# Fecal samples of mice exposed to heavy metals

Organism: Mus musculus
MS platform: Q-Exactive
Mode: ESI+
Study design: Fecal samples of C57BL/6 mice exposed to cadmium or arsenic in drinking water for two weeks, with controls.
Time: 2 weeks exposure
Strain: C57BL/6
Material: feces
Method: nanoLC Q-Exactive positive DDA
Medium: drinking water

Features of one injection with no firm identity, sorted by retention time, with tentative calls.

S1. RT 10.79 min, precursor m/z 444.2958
(60.0817,229) "C3H10N+"
(81.0706,84) "C6H9+"
(85.0291,1000) "C4H5O2+"
(95.0862,106) "C7H11+"
(121.1017,83) "C9H13+"
(144.1023,97) "C7H14NO2+"
(145.0499,173) "C6H9O4+"
(187.1486,125) "C14H19+"
(201.1642,78) "C15H21+"
(211.1488,72) "C16H19+"
(223.1696,67) "C14H23O2+"
(247.1698,155)
(395.0768,87)
(444.2971,778) "C23H42NO7+ precursor"
Ion C23H42NO7+, likely [M+H]+ of C23H41NO7; structure open.

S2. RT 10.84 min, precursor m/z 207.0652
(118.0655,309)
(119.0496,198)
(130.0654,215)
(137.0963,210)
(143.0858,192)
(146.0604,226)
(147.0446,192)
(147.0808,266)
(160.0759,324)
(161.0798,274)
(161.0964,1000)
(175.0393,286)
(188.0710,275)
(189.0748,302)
Best ion formula, uncertain: C11H11O4+. Some main peaks are unassigned, so the spectrum may be mixed.

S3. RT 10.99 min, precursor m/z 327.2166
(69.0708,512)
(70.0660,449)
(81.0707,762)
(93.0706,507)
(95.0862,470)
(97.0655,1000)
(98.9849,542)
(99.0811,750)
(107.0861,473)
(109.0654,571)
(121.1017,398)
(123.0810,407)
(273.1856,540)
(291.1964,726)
Losses from the precursor: 2 H2O to 291.1964, 3 H2O to 273.1856. Fragments with one fitting formula: 123.0810 C8H11O+, 121.1017 C9H13+, 109.0654 C7H9O+, 107.0861 C8H11+, 99.0811 C6H11O+, 97.0655 C6H9O+, 95.0862 C7H11+, 93.0706 C7H9+, 81.0707 C6H9+, 70.0660 C4H8N+, 69.0708 C5H9+. Often a marker: 70.0660 (proline immonium); isomers are possible.

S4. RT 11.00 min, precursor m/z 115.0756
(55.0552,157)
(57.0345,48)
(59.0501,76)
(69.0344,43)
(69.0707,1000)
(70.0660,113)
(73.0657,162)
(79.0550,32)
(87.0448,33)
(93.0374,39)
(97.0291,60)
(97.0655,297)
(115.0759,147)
Losses from the precursor: H2O to 97.0655, C2H2O to 73.0657, CH2O2 to 69.0707, C2H4O2 to 55.0552. Fragments with one fitting formula: 97.0655 C6H9O+, 73.0657 C4H9O+, 70.0660 C4H8N+, 69.0707 C5H9+, 59.0501 C3H7O+, 55.0552 C4H7+.

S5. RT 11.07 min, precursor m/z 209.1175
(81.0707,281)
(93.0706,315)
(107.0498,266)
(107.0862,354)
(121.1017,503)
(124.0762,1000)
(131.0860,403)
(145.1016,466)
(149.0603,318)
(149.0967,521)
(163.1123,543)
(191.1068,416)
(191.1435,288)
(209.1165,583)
Losses from the precursor: H2O to 191.1068, CH2O2 to 163.1123, C2H4O2 to 149.0967, CH2O2 + H2O to 145.1016. Fragments with one fitting formula: 145.1016 C11H13+, 131.0860 C10H11+, 121.1017 C9H13+, 107.0862 C8H11+, 107.0498 C7H7O+, 93.0706 C7H9+, 81.0707 C6H9+.

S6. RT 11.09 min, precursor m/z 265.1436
(81.0707,507) "C6H9+"
(93.0706,513) "C7H9+"
(95.0862,565) "C7H11+"
(119.0860,530) "C9H11+"
(122.0719,589)
(135.0809,652) "C9H11O+"
(137.0463,1000)
(159.1174,530) "C12H15+"
(175.0758,576) "C11H11O2+ (loss of C4H10O2)"
(187.1124,659) "C13H15O+ (loss of C2H6O3)"
(201.1282,710) "C14H17O+ (loss of CH2O2 + H2O)"
(229.1228,550) "C15H17O2+ (loss of 2 H2O)"
(247.1338,612) "C15H19O3+ (loss of H2O)"
(265.1436,704) "C15H21O4+ precursor"
Ion C15H21O4+, likely [M+H]+ of C15H20O4; structure open. Class: Prenol lipids.

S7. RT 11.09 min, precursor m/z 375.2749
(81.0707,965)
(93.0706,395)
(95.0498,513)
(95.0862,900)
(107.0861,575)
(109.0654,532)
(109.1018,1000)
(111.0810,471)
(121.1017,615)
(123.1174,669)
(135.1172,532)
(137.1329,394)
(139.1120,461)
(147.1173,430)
Fragments with one fitting formula: 147.1173 C11H15+, 137.1329 C10H17+, 135.1172 C10H15+, 123.1174 C9H15+, 121.1017 C9H13+, 111.0810 C7H11O+, 109.1018 C8H13+, 109.0654 C7H9O+, 107.0861 C8H11+, 95.0862 C7H11+, 95.0498 C6H7O+, 93.0706 C7H9+, 81.0707 C6H9+.

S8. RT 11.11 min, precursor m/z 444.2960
(57.0708,73) "C4H9+"
(60.0817,214) "C3H10N+"
(81.0706,64) "C6H9+"
(85.0291,1000) "C4H5O2+"
(95.0862,67) "C7H11+"
(97.0654,130) "C6H9O+"
(109.1017,88) "C8H13+"
(123.1172,72) "C9H15+"
(125.0602,126) "C7H9O2+"
(127.1122,139) "C8H15O+"
(144.1023,99) "C7H14NO2+"
(189.1644,166) "C14H21+"
(227.0918,208) "C11H15O5+"
(444.2971,648) "C23H42NO7+ precursor"
Ion C23H42NO7+, likely [M+H]+ of C23H41NO7; structure open.

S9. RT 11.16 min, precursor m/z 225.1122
(109.1017,202) "C8H13+"
(113.0603,322) "C6H9O2+"
(119.0861,180) "C9H11+"
(137.0965,576) "C9H13O+ (loss of C3H4O3)"
(147.0444,201) "C9H7O2+ (loss of C3H10O2)"
(147.0808,201) "C10H11O+ (loss of C2H6O3)"
(149.0965,309) "C10H13O+ (loss of C2H4O3)"
(161.0965,656) "C11H13O+ (loss of CH2O2 + H2O)"
(165.0914,519) "C10H13O2+ (loss of C2H4O2)"
(175.0394,881)
(179.1069,243) "C11H15O2+ (loss of CH2O2)"
(189.0916,499) "C12H13O2+ (loss of 2 H2O)"
(207.0658,1000)
(207.1014,275) "C12H15O3+ (loss of H2O)"
The ion is C12H17O4+.

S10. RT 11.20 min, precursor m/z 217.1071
(55.0552,63) "C4H7+"
(69.0707,136) "C5H9+"
(83.0499,126) "C5H7O+"
(83.0862,56) "C6H11+"
(89.0604,209) "C4H9O2+"
(101.0603,156) "C5H9O2+"
(111.0446,735) "C6H7O2+"
(111.1173,95) "C8H15+"
(121.1015,49) "C9H13+ (loss of CH4O5)"
(129.0551,139) "C6H9O3+ (loss of C4H8O2)"
(155.0706,1000) "C8H11O3+ (loss of C2H6O2)"
(173.0813,987) "C8H13O4+ (loss of C2H4O)"
(199.0970,107) "C10H15O4+ (loss of H2O)"
(217.1071,622) "C10H17O5+ precursor"
[M+H]+ of C10H16O5; best candidate, uncertain: Lactone G (AA-DEG), O=C1CCCCC(=O)OCCOCCO1.
Structure candidates for C10H16O5 [M+H]+, most likely first: Lactone G (AA-DEG), O=C1CCCCC(=O)OCCOCCO1, p=0.60; other, p=0.40

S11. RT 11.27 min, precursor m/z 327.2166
(81.0706,1000) "C6H9+"
(85.0291,545) "C4H5O2+"
(93.0705,631) "C7H9+"
(95.0861,805) "C7H11+"
(97.0655,781) "C6H9O+"
(98.9848,780)
(99.0810,794) "C6H11O+"
(107.0861,617) "C8H11+"
(109.0653,583) "C7H9O+"
(119.0860,529) "C9H11+"
(121.1016,591) "C9H13+"
(123.0809,717) "C8H11O+"
(273.1854,649) "C18H25O2+ (loss of 3 H2O)"
(291.1959,797) "C18H27O3+ (loss of 2 H2O)"
Ion C18H31O5+, likely [M+H]+ of C18H30O5; structure open.

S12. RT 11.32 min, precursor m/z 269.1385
(97.0654,581) "C6H9O+"
(109.0653,528) "C7H9O+"
(121.1016,464) "C9H13+"
(123.0809,1000) "C8H11O+"
(135.1172,482) "C10H15+"
(159.1172,411) "C12H15+"
(163.1121,457) "C11H15O+"
(165.0913,559) "C10H13O2+"
(169.0864,696) "C9H13O3+"
(177.1277,397) "C12H17O+ (loss of C2H4O4)"
(191.1069,500) "C12H15O2+ (loss of C2H6O3)"
(209.1174,417) "C12H17O3+ (loss of C2H4O2)"
(223.1090,957)
(251.1282,418) "C14H19O4+ (loss of H2O)"
Best ion formula, uncertain: C14H21O5+.

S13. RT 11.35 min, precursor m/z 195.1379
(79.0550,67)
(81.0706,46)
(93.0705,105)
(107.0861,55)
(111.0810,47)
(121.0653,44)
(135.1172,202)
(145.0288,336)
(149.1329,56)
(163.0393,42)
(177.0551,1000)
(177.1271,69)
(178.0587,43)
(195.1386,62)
The ion is C12H19O2+. Some main peaks are unassigned, so the spectrum may be mixed.

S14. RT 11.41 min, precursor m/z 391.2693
(71.0864,131) "C5H11+"
(81.0706,246) "C6H9+"
(95.0498,183) "C6H7O+"
(95.0862,172) "C7H11+"
(109.0653,206) "C7H9O+"
(109.1017,187) "C8H13+"
(121.1017,140) "C9H13+"
(123.1173,161) "C9H15+"
(137.0601,149) "C8H9O2+"
(146.0604,255)
(149.0237,1000) "C8H5O3+"
(281.0815,120)
(313.1078,851)
(355.1185,496)
Best ion formula, uncertain: C20H39O7+. This ion alone may not settle the call.

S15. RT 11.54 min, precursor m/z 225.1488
(93.0706,330) "C7H9+"
(119.0861,410) "C9H11+"
(123.0810,733) "C8H11O+"
(133.1017,322) "C10H13+ (loss of C3H8O3)"
(137.0965,534) "C9H13O+ (loss of C4H8O2)"
(149.0966,331) "C10H13O+ (loss of C3H8O2)"
(161.0965,779) "C11H13O+ (loss of C2H8O2)"
(165.0916,590) "C10H13O2+ (loss of C3H8O)"
(167.0708,916) "C9H11O3+ (loss of C4H10)"
(175.0396,634)
(179.1071,545) "C11H15O2+ (loss of C2H6O)"
(189.1280,364) "C13H17O+ (loss of 2 H2O)"
(207.0658,1000)
(207.1386,562) "C13H19O2+ (loss of H2O)"
Ion C13H21O3+, likely [M+H]+ of C13H20O3; structure open.
